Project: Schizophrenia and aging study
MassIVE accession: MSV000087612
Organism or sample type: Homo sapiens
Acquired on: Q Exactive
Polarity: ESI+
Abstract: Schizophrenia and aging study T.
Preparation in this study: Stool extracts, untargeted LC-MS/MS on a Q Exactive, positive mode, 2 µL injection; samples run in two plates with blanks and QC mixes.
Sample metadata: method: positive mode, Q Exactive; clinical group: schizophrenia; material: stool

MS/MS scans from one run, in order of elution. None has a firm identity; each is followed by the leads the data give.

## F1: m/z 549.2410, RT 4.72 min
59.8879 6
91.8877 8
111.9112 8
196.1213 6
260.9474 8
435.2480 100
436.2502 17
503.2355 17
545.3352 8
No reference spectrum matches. Formula candidates: C31H37N2O5S+ 0.22. Neutral losses: CH2O2 to 503.2355.

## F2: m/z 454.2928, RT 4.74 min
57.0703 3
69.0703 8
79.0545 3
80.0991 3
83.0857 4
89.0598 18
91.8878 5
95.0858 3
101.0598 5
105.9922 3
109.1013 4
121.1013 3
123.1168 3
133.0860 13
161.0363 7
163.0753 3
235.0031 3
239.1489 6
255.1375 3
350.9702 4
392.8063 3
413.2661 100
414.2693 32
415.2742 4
Tentative composition C26H41NNaO4+. This ion alone may not settle the call.
Annotated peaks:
  69.0703: C5H9+
  83.0857: C6H11+
  101.0598: C5H9O2+
  109.1013: C8H13+
  413.2661: C24H38NaO4+ loss of C2H3N

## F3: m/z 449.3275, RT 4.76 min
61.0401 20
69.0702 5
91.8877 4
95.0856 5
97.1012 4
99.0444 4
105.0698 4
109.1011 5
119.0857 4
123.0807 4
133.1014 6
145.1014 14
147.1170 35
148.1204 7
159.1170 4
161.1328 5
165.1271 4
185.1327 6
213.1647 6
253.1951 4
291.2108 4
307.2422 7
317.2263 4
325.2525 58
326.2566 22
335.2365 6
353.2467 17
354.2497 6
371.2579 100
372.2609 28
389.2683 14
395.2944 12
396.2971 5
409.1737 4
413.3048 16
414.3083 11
Tentative composition C27H45O5+.
Annotated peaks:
  69.0702: C5H9+
  95.0856: C7H11+
  97.1012: C7H13+
  99.0444: C5H7O2+
  105.0698: C8H9+
  109.1011: C8H13+
  119.0857: C9H11+
  133.1014: C10H13+
  145.1014: C11H13+
  147.1170: C11H15+
  161.1328: C12H17+
  185.1327: C14H17+
  213.1647: C16H21+
  317.2263: C24H29+
  335.2365: C24H31O+
  353.2467: C24H33O2+ loss of C3H12O3
  371.2579: C24H35O3+ loss of C3H10O2
  389.2683: C24H37O4+ loss of C3H8O
  395.2944: C27H39O2+ loss of 3 H2O
  413.3048: C27H41O3+ loss of 2 H2O

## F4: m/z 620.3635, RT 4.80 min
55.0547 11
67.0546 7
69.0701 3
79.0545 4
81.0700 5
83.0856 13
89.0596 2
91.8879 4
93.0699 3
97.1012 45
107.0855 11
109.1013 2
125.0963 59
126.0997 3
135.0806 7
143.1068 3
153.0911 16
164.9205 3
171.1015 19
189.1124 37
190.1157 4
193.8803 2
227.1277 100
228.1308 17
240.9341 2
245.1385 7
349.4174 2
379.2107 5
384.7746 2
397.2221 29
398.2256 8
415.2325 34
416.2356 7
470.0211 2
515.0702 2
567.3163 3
Tentative composition C30H54NO12+.
Annotated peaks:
  55.0547: C4H7+
  67.0546: C5H7+
  81.0700: C6H9+
  83.0856: C6H11+
  97.1012: C7H13+
  107.0855: C8H11+
  125.0963: C8H13O+
  135.0806: C9H11O+
  153.0911: C9H13O2+
  171.1015: C9H15O3+
  189.1124: C9H17O4+
  227.1277: C12H19O4+
  245.1385: C12H21O5+
  397.2221: C21H33O7+
  415.2325: C21H35O8+

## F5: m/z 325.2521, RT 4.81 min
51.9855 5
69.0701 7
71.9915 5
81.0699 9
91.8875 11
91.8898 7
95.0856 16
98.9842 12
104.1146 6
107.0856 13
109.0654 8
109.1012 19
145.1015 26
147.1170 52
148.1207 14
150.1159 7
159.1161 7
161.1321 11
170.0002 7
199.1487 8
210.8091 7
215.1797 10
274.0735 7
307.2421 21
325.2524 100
Tentative composition C23H33O+.
Annotated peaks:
  69.0701: C5H9+
  81.0699: C6H9+
  95.0856: C7H11+
  107.0856: C8H11+
  109.0654: C7H9O+
  109.1012: C8H13+
  145.1015: C11H13+
  147.1170: C11H15+
  159.1161: C12H15+
  161.1321: C12H17+
  199.1487: C15H19+
  215.1797: C16H23+
  307.2421: C23H31+ loss of H2O
  325.2524: C23H33O+ (precursor)
Possible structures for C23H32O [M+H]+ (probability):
  13% CC12CCCCC1=CCC1C2CCC2(C)C(c3ccoc3)CCC12
  9% CC12CCCC=C1CCC1C2CCC2(C)C(c3ccoc3)CCC12
  6% CC12CCCC=C1CCC1C2CCC2(C)C(c3ccco3)CCC12
  72% other

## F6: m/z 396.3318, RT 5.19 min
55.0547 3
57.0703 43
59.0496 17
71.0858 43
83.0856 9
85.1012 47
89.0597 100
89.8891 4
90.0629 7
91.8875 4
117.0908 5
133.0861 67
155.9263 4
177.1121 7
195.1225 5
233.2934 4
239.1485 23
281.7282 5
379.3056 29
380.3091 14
Tentatively 2-[2-[2-[2-(2-decoxyethoxy)ethoxy]ethoxy]ethoxy]ethanol, CCCCCCCCCCOCCOCCOCCOCCOCCO or a related isomer (C20H42O6, [M+NH4]+).
Annotated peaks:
  57.0703: C4H9+
  59.0496: C3H7O+
  71.0858: C5H11+
  83.0856: C6H11+
  85.1012: C6H13+
  89.0597: C4H9O2+
  117.0908: C6H13O2+
  133.0861: C6H13O3+
  177.1121: C8H17O4+
  195.1225: C8H19O5+
  239.1485: C10H23O6+
  379.3056: C20H43O6+ loss of NH3
Possible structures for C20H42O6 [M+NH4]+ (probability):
  51% 2-[2-[2-[2-(2-decoxyethoxy)ethoxy]ethoxy]ethoxy]ethanol, CCCCCCCCCCOCCOCCOCCOCCOCCO
  6% CCCCC(C)CCCCOCCOCCOCCOCCOCCO
  5% CCCCCCC(C)CCOCCOCCOCCOCCOCCO
  4% CC(C)CCCCCCCOCCOCCOCCOCCOCCO
  4% CCCCCC(C)CCCOCCOCCOCCOCCOCCO
  30% other

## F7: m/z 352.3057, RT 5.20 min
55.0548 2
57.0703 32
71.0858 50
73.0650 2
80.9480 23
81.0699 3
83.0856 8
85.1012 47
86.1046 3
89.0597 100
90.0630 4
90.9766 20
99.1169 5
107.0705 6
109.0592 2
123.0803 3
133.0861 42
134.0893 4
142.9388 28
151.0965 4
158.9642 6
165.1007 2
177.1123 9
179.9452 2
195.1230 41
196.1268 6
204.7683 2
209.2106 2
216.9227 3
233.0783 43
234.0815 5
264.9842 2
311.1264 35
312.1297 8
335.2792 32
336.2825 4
Tentatively 2-[2-[2-(2-decoxyethoxy)ethoxy]ethoxy]ethanol, CCCCCCCCCCOCCOCCOCCOCCO or a related isomer (C18H38O5, [M+NH4]+).
Annotated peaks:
  57.0703: C4H9+
  71.0858: C5H11+
  83.0856: C6H11+
  85.1012: C6H13+
  99.1169: C7H15+
  107.0705: C4H11O3+
  195.1230: C8H19O5+
  335.2792: C18H39O5+ loss of NH3
Possible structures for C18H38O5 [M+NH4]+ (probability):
  59% 2-[2-[2-(2-decoxyethoxy)ethoxy]ethoxy]ethanol, CCCCCCCCCCOCCOCCOCCOCCO
  7% 2-[2-[2-[2-(8-methylnonoxy)ethoxy]ethoxy]ethoxy]ethanol, CC(C)CCCCCCCOCCOCCOCCOCCO
  34% other

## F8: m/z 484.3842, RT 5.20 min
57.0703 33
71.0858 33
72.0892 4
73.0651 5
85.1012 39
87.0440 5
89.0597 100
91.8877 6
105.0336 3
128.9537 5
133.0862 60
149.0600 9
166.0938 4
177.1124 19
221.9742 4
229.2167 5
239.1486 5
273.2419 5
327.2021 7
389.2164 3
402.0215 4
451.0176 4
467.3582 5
Tentatively CCCCCCCCCCOCCOCCOCCOCCOCCOCCOCCO or a related isomer (C24H50O8, [M+NH4]+).
Annotated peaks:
  57.0703: C4H9+
  71.0858: C5H11+
  73.0651: C4H9O+
  85.1012: C6H13+
  87.0440: C4H7O2+
  89.0597: C4H9O2+
  133.0862: C6H13O3+
  149.0600: C9H9O2+
  177.1124: C8H17O4+
  229.2167: C14H29O2+
  239.1486: C10H23O6+
  327.2021: C14H31O8+
  467.3582: C24H51O8+ loss of NH3
Possible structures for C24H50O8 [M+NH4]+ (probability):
  66% CCCCCCCCCCOCCOCCOCCOCCOCCOCCOCCO
  34% other

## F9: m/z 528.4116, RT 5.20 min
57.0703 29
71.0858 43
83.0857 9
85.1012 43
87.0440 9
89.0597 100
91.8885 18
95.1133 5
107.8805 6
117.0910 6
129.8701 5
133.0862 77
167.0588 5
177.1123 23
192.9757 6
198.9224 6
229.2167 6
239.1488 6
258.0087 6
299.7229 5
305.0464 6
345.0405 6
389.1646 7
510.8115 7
Tentatively CCCCCCCCCCOCCOCCOCCOCCOCCOCCOCCOCCO or a related isomer (C26H54O9, [M+NH4]+). Likely class: Organooxygen compounds.
Annotated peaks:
  57.0703: C4H9+
  71.0858: C5H11+
  83.0857: C6H11+
  85.1012: C6H13+
  87.0440: C4H7O2+
  89.0597: C4H9O2+
  117.0910: C6H13O2+
  133.0862: C6H13O3+
  177.1123: C8H17O4+
  229.2167: C14H29O2+
  239.1488: C10H23O6+
Possible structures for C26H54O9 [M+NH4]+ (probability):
  69% CCCCCCCCCCOCCOCCOCCOCCOCCOCCOCCOCCO
  31% other

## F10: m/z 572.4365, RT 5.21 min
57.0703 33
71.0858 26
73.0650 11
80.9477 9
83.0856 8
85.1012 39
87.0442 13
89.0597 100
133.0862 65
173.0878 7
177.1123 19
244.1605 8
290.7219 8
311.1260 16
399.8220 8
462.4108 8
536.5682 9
Tentatively CCCCCCCCCCOCCOCCOCCOCCOCCOCCOCCOCCOCCO or a related isomer (C28H58O10, [M+NH4]+).
Annotated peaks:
  57.0703: C4H9+
  71.0858: C5H11+
  73.0650: C4H9O+
  83.0856: C6H11+
  85.1012: C6H13+
  87.0442: C4H7O2+
  89.0597: C4H9O2+
  133.0862: C6H13O3+
  177.1123: C8H17O4+
Possible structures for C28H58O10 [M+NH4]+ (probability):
  51% CCCCCCCCCCOCCOCCOCCOCCOCCOCCOCCOCCOCCO
  4% CC(C)CCCCCCCOCCOCCOCCOCCOCCOCCOCCOCCOCCO
  45% other

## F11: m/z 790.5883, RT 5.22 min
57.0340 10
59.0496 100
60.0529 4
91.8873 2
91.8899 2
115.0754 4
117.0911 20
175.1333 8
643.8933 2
[M+NH4]+ of C39H80O14, probably CC(O)COC(C)COC(C)COC(C)COC(C)COC(C)COC(C)COC(C)COC(C)COC(C)COC(C)COC(C)COC(C)CO.
Annotated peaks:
  57.0340: C3H5O+
  59.0496: C3H7O+
  117.0911: C6H13O2+
  175.1333: C9H19O3+
Possible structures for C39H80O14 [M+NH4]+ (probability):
  76% CC(O)COC(C)COC(C)COC(C)COC(C)COC(C)COC(C)COC(C)COC(C)COC(C)COC(C)COC(C)COC(C)CO
  24% other

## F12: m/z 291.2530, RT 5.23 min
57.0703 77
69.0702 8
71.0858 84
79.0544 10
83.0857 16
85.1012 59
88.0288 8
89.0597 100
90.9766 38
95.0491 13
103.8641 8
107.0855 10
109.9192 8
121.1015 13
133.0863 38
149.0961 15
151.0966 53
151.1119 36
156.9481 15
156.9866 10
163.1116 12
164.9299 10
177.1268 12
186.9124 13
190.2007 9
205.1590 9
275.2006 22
Likely 2-[2-(2-decoxyethoxy)ethoxy]ethanol, CCCCCCCCCCOCCOCCOCCO or a close isomer (C16H34O4, [M+H]+).
Annotated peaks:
  57.0703: C4H9+
  69.0702: C5H9+
  71.0858: C5H11+
  79.0544: C6H7+
  83.0857: C6H11+
  85.1012: C6H13+
  95.0491: C6H7O+
  107.0855: C8H11+
  121.1015: C9H13+
  151.0966: C6H15O4+
  151.1119: C10H15O+
Possible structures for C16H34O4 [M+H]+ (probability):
  70% 2-[2-(2-decoxyethoxy)ethoxy]ethanol, CCCCCCCCCCOCCOCCOCCO
  30% other

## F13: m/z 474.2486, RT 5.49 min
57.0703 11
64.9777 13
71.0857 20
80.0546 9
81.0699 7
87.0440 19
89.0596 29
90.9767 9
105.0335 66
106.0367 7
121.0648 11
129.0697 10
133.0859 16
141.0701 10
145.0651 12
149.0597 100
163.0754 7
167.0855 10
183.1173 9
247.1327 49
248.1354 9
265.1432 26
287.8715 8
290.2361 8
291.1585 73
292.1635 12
Tentative composition C26H36NO7+.
Annotated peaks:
  57.0703: C4H9+
  71.0857: C5H11+
  81.0699: C6H9+
  87.0440: C4H7O2+
  105.0335: C7H5O+
  121.0648: C8H9O+
  129.0697: C10H9+
  141.0701: C11H9+
  145.0651: C10H9O+
  149.0597: C9H9O2+
  163.0754: C10H11O2+
  167.0855: C13H11+
  183.1173: C14H15+
  247.1327: C15H19O3+
  265.1432: C15H21O4+
  291.1585: C17H23O4+

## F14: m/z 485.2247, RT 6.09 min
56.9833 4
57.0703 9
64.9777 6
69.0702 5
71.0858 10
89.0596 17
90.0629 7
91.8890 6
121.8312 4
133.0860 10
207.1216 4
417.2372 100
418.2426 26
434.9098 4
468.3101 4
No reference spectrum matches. No confident formula. Small ions: 133.0860 C6H13O3+, 89.0596 C4H9O2+, 71.0858 C5H11+, 57.0703 C4H9+.

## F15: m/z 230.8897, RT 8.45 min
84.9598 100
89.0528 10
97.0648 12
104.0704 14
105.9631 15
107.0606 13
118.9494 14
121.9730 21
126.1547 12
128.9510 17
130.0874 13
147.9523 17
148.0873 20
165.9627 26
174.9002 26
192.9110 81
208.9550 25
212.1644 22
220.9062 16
Likely inorganic or metal-containing ion.

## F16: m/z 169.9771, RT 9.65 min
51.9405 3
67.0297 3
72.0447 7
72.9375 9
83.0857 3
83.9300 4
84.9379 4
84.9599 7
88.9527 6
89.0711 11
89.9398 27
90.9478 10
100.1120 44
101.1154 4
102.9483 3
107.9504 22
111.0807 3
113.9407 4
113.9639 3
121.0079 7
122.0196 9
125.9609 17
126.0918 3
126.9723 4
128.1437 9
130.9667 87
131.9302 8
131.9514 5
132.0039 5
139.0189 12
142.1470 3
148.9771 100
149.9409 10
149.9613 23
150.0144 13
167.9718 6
Probably not a sample metabolite as such: iron adduct ion, FeC4H6N2O2+.
